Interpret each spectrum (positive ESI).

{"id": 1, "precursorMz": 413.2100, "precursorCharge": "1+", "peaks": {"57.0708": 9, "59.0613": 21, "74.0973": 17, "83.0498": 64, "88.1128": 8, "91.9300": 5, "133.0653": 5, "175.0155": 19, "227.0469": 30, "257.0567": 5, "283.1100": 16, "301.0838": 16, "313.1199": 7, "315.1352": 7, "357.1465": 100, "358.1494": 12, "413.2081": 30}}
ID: Small ions: 88.1128 C5H14N+, 74.0973 C4H12N+, 59.0613 C2H7N2+, 57.0708 C4H9+. RT 164 s.

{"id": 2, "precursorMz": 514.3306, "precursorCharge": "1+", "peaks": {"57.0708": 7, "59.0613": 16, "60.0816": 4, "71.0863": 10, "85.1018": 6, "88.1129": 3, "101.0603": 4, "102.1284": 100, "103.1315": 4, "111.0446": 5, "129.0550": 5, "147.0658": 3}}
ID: Small ions: 102.1284 C6H16N+, 85.1018 C6H13+, 71.0863 C5H11+, 59.0613 C2H7N2+, 57.0708 C4H9+. RT 165 s.

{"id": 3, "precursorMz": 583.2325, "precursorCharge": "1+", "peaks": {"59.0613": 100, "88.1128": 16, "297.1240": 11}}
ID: Small ions: 88.1128 C5H14N+, 59.0613 C2H7N2+. RT 166 s.

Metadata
Source: Homo sapiens
Mass spectrometer: Q-Exactive
Preparation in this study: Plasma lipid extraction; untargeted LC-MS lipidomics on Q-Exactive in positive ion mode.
Clinical group: early-stage lung cancer
Method: positive mode LC-MS, Q-Exactive
Material: plasma
Data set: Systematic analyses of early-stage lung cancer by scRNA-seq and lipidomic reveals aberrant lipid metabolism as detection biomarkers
